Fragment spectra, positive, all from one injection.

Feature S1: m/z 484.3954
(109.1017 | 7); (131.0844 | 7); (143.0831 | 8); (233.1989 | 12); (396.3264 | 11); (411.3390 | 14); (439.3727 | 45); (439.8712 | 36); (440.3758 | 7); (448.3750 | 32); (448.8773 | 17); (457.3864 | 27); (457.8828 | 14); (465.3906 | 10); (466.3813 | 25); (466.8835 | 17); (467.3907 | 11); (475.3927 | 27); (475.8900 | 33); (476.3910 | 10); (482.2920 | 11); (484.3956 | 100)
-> Neutral losses: HCN to 457.3864, 2 H2O to 448.3750. Low-mass fragments fit 109.1017 C8H13+. Retention time: 5.6 min.

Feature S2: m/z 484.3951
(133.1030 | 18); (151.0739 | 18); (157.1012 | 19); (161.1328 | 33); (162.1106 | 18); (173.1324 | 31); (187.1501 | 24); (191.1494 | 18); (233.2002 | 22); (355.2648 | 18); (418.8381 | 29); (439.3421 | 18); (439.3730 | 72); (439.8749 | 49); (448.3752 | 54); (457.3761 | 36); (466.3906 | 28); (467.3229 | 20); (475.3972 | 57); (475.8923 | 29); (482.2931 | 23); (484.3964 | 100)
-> Neutral losses: 2 H2O to 448.3752, CH3NO to 439.3730. Low-mass fragments fit 173.1324 C13H17+, 161.1328 C12H17+, 157.1012 C12H13+. Retention time: 5.6 min.

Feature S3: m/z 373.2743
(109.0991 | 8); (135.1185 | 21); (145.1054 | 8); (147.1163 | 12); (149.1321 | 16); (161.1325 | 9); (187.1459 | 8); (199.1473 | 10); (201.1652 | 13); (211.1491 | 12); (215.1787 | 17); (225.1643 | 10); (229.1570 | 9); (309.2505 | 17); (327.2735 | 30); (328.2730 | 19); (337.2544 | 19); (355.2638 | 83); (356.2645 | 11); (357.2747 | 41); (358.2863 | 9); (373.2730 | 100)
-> Composition C24H37O3+; not identified further. Retention time: 5.6 min.

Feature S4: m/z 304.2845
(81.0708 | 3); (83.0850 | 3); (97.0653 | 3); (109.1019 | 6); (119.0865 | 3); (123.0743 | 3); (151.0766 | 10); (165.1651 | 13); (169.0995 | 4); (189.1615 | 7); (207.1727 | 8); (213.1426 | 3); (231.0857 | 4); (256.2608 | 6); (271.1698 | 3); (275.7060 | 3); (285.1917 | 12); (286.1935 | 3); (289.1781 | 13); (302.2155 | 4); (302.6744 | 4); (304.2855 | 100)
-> Best ion formula, uncertain: C17H38NO3+. This scan alone may not settle the call. Retention time: 5.6 min.

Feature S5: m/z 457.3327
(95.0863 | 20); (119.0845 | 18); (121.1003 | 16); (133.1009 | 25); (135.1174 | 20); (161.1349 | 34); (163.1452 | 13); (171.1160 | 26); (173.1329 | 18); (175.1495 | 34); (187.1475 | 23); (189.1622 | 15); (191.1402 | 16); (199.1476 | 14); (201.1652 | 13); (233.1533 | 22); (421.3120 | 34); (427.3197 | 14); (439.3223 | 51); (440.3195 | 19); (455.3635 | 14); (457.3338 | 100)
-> Best ion formula, uncertain: C29H45O4+. This scan alone may not settle the call. Retention time: 5.6 min.

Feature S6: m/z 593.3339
(124.0753 | 6) (C7H10NO+); (164.0690 | 4); (180.1022 | 100) (C10H14NO2+); (181.1068 | 9); (303.1701 | 87) (C17H23N2O3+); (304.1715 | 12); (305.1816 | 9) (C12H25N4O5+); (343.1692 | 7) (C24H23O2+); (344.1711 | 6); (468.2500 | 12) (C26H34N3O5+ (loss of C7H11NO)); (469.2527 | 5); (470.2648 | 4) (C26H36N3O5+ (loss of C7H9NO)); (593.3352 | 31) (C33H45N4O6+ precursor)
-> [M+H]+ of C33H44N4O6; best candidate, uncertain: Urobilinogen, CCC1=C(C)C(Cc2[nH]c(Cc3[nH]c(CC4NC(=O)C(C)=C4CC)c(C)c3CCC(=O)O)c(CCC(=O)O)c2C)NC1=O. Retention time: 5.5 min.
Possible structures for C33H44N4O6 [M+H]+ (probability): Urobilinogen, CCC1=C(C)C(Cc2[nH]c(Cc3[nH]c(CC4NC(=O)C(C)=C4CC)c(C)c3CCC(=O)O)c(CCC(=O)O)c2C)NC1=O (0.64); CCC1=C(C)C(Cc2[nH]c(Cc3[nH]c(CC4NC(=O)C(CC)=C4C)c(C)c3CCC(=O)O)c(CCC(=O)O)c2C)NC1=O (0.06); not listed (0.30)

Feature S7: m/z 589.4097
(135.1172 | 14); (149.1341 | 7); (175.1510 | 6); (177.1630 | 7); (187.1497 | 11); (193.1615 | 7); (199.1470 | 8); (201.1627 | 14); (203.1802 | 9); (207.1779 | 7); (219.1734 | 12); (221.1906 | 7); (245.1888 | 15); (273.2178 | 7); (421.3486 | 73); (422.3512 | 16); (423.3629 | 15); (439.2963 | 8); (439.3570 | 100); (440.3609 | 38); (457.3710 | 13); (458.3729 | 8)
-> Composition C35H57O7+; not identified further. This scan alone may not settle the call. Retention time: 5.7 min.

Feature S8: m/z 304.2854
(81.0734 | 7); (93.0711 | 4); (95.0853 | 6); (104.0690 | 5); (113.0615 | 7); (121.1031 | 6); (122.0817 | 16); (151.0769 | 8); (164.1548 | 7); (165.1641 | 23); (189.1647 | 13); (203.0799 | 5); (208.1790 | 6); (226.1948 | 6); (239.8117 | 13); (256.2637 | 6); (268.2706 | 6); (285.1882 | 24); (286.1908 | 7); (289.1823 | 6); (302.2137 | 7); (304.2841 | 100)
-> Best ion formula, uncertain: C17H38NO3+. This scan alone may not settle the call. Retention time: 5.6 min.

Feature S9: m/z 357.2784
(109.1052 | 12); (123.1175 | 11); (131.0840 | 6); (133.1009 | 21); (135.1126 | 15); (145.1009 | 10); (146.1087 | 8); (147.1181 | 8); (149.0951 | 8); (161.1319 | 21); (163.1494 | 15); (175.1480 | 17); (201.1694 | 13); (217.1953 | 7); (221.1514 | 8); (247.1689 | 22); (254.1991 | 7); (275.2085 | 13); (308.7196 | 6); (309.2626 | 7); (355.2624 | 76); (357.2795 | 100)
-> Composition C24H37O2+; not identified further. Retention time: 5.6 min.

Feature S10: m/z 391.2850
(135.1185 | 8); (147.1189 | 12); (161.1311 | 8); (163.1516 | 7); (173.1334 | 7) (C13H17+); (185.1334 | 7) (C14H17+); (187.1465 | 9); (197.1319 | 7) (C15H17+ (loss of C9H22O4)); (201.1606 | 11); (215.1781 | 29); (216.1804 | 10); (233.1847 | 10); (261.1876 | 12); (309.2552 | 12); (327.2688 | 69) (C23H35O+ (loss of CH2O2 + H2O)); (337.2612 | 9); (355.2628 | 33) (C24H35O2+ (loss of 2 H2O)); (373.2291 | 6); (373.2747 | 100) (C24H37O3+ (loss of H2O)); (374.2731 | 23); (389.2699 | 12); (391.2817 | 47) (C24H39O4+ precursor)
-> [M+H]+ of C24H38O4; best candidate, uncertain: 12-Ketolithocholic acid, CC(CCC(=O)O)C1CCC2C3CCC4CC(O)CCC4(C)C3CC(=O)C12C. This scan alone may not settle the call. Retention time: 5.5 min.
Possible structures for C24H38O4 [M+H]+ (probability): 12-Ketolithocholic acid, CC(CCC(=O)O)C1CCC2C3CCC4CC(O)CCC4(C)C3CC(=O)C12C (0.55); CC(CCC(=O)O)C1CCC2C3CCC4CCCCC4(C)C3C(=O)C(O)C12C (0.06); 3beta-Hydroxy-11-oxo-5beta-cholan-24-oic Acid, CC(CCC(=O)O)C1CCC2C3CCC4CC(O)CCC4(C)C3C(=O)CC12C (0.04); 3a,7k-chenodeoxy-cholic-acid, CC(CCC(=O)O)C1CCC2C3C(=O)CC4CC(O)CCC4(C)C3CCC12C (0.03); 7beta-Hydroxy-12-oxo-5beta-cholan-24-oic Acid, CC(CCC(=O)O)C1CCC2C3C(O)CC4CCCCC4(C)C3CC(=O)C12C (0.03); not listed (0.29)

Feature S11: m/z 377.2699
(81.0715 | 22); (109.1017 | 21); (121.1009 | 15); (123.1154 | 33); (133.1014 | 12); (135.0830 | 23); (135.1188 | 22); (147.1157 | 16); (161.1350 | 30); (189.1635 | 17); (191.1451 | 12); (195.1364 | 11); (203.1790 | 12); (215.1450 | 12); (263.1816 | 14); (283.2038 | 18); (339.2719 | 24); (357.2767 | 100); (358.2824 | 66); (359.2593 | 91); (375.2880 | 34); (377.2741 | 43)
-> Composition C23H37O4+; not identified further. This scan alone may not settle the call. Some main peaks are unassigned, so the spectrum may be mixed. Retention time: 5.5 min.

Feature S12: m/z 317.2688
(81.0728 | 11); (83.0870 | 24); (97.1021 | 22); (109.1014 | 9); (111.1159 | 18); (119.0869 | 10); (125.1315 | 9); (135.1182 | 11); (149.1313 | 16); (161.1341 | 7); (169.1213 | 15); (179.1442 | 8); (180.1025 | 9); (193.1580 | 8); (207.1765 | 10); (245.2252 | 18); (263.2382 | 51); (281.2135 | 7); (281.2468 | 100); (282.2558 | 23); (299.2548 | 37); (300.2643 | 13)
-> Composition C18H37O4+; not identified further. This scan alone may not settle the call. Retention time: 5.6 min.

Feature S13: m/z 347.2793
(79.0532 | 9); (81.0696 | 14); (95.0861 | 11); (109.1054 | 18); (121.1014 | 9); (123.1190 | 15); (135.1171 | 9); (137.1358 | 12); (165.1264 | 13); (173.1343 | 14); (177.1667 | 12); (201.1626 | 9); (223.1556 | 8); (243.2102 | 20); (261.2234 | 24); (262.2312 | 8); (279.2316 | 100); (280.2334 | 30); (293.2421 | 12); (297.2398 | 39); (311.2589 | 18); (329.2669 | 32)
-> Best ion formula, uncertain: C19H39O5+. Retention time: 5.4 min.

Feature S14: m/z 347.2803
(81.0709 | 16) (C6H9+); (83.0874 | 10); (93.0713 | 6); (95.0872 | 18); (107.0845 | 6); (109.0665 | 6); (121.1026 | 8); (123.1143 | 6); (147.1196 | 8); (153.1289 | 7); (243.2166 | 6); (261.2211 | 10) (C18H29O+ (loss of CH10O4)); (278.2580 | 6); (279.2323 | 100) (C18H31O2+ (loss of CH8O3)); (280.2338 | 24); (293.2165 | 6); (297.2426 | 53) (C18H33O3+ (loss of CH6O2)); (298.2439 | 10); (311.2576 | 30) (C19H35O3+ (loss of 2 H2O)); (313.6630 | 9); (329.2729 | 37); (330.2805 | 6)
-> Best ion formula, uncertain: C19H39O5+. Likely class: Fatty Acyls. Retention time: 5.4 min.

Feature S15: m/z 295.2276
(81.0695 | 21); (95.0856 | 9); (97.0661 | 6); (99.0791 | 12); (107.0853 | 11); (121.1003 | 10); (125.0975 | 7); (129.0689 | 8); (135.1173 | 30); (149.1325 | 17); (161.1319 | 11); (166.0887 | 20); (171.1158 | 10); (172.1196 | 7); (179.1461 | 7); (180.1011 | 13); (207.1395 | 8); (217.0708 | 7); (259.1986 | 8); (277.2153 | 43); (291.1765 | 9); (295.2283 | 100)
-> Composition C18H31O3+; not identified further. Retention time: 5.5 min.

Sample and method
Species: Mus musculus
Acquired on: maXis
Study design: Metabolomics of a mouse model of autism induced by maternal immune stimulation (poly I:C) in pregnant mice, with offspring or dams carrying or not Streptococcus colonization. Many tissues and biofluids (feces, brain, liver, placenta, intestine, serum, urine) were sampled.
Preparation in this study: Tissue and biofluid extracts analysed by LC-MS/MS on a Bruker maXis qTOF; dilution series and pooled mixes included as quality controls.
Sample metadata: material: cecum; treatment: poly I:C, no Streptococcus
Data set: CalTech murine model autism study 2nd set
